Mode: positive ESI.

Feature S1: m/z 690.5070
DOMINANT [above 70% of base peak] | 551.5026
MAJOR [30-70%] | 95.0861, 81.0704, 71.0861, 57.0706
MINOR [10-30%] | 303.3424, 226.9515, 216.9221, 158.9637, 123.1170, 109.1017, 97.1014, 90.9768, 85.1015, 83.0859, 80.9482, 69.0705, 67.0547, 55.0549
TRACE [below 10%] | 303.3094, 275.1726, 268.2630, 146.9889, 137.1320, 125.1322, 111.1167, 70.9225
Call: Best ion formula, uncertain: C37H73NO8P+. Likely class: Glycerophospholipids. RT = 8.2 min.
Annotated peaks: m/z 55.0549 C4H7+ | m/z 57.0706 C4H9+ | m/z 67.0547 C5H7+ | m/z 69.0705 C5H9+ | m/z 71.0861 C5H11+ | m/z 81.0704 C6H9+ | m/z 83.0859 C6H11+ | m/z 85.1015 C6H13+ | m/z 95.0861 C7H11+ | m/z 97.1014 C7H13+ | m/z 109.1017 C8H13+ | m/z 111.1167 C8H15+ | m/z 123.1170 C9H15+ | m/z 125.1322 C9H17+ | m/z 137.1320 C10H17+

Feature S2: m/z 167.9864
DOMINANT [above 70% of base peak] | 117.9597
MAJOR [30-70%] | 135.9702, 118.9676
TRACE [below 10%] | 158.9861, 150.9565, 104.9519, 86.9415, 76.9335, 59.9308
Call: Likely inorganic or metal-containing ion. RT = 8.2 min

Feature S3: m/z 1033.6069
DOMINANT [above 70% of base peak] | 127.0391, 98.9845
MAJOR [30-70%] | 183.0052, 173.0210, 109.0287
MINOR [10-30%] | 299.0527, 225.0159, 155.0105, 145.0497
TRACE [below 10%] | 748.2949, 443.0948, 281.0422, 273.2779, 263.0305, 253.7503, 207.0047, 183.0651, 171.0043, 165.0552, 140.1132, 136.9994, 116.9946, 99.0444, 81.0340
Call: By mass alone: 145.0497 C6H9O4+, 127.0391 C6H7O3+, 109.0287 C6H5O2+, 81.0340 C5H5O+. No formula scored well. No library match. RT = 8.2 min

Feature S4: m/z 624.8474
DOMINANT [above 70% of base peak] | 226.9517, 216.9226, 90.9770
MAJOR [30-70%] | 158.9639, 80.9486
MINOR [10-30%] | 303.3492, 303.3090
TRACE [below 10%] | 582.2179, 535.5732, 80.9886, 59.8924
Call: Likely inorganic or metal-containing ion. RT = 8.2 min

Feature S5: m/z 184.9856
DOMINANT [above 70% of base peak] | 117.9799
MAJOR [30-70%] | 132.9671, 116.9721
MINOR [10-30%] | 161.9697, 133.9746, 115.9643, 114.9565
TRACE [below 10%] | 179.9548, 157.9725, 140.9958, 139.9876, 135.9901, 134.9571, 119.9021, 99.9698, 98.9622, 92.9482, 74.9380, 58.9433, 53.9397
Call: Likely inorganic or metal-containing ion. RT = 8.3 min

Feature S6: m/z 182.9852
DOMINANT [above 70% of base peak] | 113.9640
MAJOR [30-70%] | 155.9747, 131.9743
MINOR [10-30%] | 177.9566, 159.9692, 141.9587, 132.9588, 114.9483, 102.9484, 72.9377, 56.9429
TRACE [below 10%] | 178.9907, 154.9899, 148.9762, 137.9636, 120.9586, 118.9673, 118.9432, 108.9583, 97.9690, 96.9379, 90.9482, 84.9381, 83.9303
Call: Likely inorganic or metal-containing ion. RT = 8.2 min

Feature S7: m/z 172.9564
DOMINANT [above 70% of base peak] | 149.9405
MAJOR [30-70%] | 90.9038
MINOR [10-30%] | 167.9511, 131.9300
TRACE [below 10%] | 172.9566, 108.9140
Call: Likely inorganic or metal-containing ion. RT = 8.3 min

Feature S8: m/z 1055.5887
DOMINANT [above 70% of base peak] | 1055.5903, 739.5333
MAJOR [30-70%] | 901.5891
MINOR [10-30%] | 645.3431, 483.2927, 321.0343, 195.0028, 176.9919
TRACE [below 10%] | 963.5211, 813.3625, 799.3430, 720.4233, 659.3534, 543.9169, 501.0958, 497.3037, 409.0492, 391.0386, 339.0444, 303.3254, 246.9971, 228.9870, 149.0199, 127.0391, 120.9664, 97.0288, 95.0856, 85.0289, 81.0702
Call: By mass alone: 127.0391 C6H7O3+, 85.0289 C4H5O2+. No formula scored well. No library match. RT = 8.2 min

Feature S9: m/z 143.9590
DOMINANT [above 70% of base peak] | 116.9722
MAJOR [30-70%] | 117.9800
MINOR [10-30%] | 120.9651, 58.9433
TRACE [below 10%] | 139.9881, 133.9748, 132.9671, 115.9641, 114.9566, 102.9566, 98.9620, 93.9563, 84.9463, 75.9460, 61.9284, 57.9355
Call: Likely inorganic or metal-containing ion. RT = 8.2 min

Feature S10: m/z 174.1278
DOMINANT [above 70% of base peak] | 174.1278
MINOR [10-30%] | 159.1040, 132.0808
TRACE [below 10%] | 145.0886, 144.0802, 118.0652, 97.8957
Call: Likely 2,2,4-Trimethyl-1,2-dihydroquinoline, CC1=CC(C)(C)Nc2ccccc21 (C12H15N, [M+H]+). Likely class: Quinolines and derivatives. RT = 7.5 min.
Annotated peaks: m/z 118.0652 C8H8N+ | m/z 132.0808 C9H10N+ | m/z 144.0802 C10H10N+ | m/z 145.0886 C10H11N+• | m/z 159.1040 C11H13N+• | m/z 174.1278 C12H16N+ (precursor)
Chance of each structure for C12H15N [M+H]+: 2,2,4-Trimethyl-1,2-dihydroquinoline, CC1=CC(C)(C)Nc2ccccc21 0.85 | other 0.15

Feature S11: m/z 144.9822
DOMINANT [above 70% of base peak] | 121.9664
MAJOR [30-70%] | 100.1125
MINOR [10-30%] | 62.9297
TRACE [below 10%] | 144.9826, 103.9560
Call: Likely inorganic or metal-containing ion. RT = 8.2 min

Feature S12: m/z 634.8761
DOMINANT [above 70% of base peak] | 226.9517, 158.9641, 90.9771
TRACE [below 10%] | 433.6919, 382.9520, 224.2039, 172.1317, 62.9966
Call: Likely inorganic or metal-containing ion. RT = 8.1 min

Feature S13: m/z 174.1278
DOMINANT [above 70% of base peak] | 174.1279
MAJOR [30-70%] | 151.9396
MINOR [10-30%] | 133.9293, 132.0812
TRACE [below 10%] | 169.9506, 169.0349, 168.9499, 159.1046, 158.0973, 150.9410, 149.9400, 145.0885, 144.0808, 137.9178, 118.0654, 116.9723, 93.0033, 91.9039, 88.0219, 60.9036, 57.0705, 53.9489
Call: The ion is C12H16N+. RT = 8.3 min

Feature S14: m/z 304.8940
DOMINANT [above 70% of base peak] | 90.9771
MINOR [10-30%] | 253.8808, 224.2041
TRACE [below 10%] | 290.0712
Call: Likely inorganic or metal-containing ion. RT = 8.3 min

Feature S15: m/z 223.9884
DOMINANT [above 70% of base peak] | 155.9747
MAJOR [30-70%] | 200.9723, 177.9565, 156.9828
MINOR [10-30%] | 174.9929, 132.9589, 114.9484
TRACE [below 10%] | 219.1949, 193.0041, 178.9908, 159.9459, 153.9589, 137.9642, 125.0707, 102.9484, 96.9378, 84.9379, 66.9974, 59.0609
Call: Likely inorganic or metal-containing ion. RT = 8.3 min

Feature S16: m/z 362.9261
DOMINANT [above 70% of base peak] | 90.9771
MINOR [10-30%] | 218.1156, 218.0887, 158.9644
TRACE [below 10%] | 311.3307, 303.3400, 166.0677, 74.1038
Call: Likely salt cluster ion: C5H5O10Na6+. This scan alone may not settle the call. RT = 8.1 min

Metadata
The study covers: Botrytis cinerea, Bacillus subtilis
Instrument: Q Exactive HF
Preparation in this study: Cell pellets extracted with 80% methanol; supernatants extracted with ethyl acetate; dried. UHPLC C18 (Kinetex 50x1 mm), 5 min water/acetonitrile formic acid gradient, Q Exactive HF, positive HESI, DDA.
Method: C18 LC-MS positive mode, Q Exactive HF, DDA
Dataset: Botrytis-Bacillus - Interaction
MassIVE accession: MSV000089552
